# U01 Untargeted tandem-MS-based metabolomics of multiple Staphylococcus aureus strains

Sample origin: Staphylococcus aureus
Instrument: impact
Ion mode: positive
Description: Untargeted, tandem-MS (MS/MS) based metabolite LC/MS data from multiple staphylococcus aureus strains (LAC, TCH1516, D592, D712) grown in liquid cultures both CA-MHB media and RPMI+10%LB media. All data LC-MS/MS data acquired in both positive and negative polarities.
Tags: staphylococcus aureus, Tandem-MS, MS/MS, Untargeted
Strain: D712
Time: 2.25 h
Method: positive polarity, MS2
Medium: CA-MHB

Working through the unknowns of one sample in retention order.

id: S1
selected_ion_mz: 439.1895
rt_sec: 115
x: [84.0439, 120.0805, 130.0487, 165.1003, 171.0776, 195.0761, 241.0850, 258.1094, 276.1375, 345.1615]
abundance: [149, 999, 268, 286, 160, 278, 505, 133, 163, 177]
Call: Fragments with one fitting formula: 120.0805 C8H10N+, 84.0439 C4H6NO+.

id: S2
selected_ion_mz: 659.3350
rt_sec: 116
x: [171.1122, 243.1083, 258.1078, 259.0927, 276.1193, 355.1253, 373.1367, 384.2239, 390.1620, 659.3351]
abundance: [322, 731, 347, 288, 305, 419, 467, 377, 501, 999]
assignment: ["C8H15N2O2+", null, null, null, null, null, "C14H21N4O8+", null, null, "C27H47N8O11+ (precursor)"]
Call: C27H47N8O11+; most likely C27H46N8O11 as [M+H]+. No structure assigned. (p = 0.89).
Structure candidates for C27H46N8O11 [M+H]+, most likely first: CCC(C)C(N)C(=O)NCC(=O)NC(C(=O)NC(CC(N)=O)C(=O)NC(CCC(N)=O)C(=O)NC(CCC(=O)O)C(=O)O)C(C)C (in silico) 0.16; something else 0.84

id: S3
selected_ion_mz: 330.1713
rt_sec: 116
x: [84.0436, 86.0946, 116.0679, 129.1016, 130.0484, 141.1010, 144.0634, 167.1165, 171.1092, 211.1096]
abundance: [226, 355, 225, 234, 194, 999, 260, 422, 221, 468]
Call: Fragments with one fitting formula: 86.0946 C5H12N+.

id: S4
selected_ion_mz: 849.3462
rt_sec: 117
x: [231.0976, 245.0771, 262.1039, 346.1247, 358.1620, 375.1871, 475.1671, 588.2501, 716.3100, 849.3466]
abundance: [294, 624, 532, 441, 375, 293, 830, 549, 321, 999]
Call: Tentative composition C33H53N8O18+. (p = 0.67)

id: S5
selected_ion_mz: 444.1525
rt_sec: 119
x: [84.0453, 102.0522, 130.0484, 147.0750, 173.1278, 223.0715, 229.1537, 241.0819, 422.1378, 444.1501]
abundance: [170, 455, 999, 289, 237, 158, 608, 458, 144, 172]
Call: Fragments with one fitting formula: 147.0750 C5H11N2O3+, 84.0453 C4H6NO+.

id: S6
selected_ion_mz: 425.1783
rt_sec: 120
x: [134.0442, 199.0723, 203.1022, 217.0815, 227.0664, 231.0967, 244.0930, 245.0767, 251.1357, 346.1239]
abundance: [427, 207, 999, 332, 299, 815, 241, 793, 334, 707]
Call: Unknown.

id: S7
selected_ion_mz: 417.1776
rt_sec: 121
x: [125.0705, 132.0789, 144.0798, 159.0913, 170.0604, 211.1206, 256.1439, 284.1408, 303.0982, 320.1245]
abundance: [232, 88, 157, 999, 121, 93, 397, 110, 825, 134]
assignment: ["C6H9N2O+", "C9H10N+", "C10H10N+", "C10H11N2+", "C11H8NO+", "C14H15N2+", "C15H18N3O+ (loss of C5H7NO5)", null, null, "C15H18N3O5+ (loss of C5H7NO)"]
Call: Likely O=C(O)CC(NC(=O)C(Cc1c[nH]c2ccccc12)NC(=O)C1CCCN1)C(=O)O or a close isomer (C20H24N4O6, [M+H]+). (p = 0.75).
Structure candidates for C20H24N4O6 [M+H]+, most likely first: O=C(O)CC(NC(=O)C(Cc1c[nH]c2ccccc12)NC(=O)C1CCCN1)C(=O)O 0.75; something else 0.25

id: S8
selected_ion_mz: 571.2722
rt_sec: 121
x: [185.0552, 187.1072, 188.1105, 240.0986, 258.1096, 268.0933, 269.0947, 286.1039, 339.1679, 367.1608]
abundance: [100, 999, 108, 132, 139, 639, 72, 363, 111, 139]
assignment: [null, "C8H15N2O3+", null, null, null, null, null, null, null, null]
Call: C24H39N6O10+; most likely C24H38N6O10 as [M+H]+. No structure assigned. (p = 0.81)
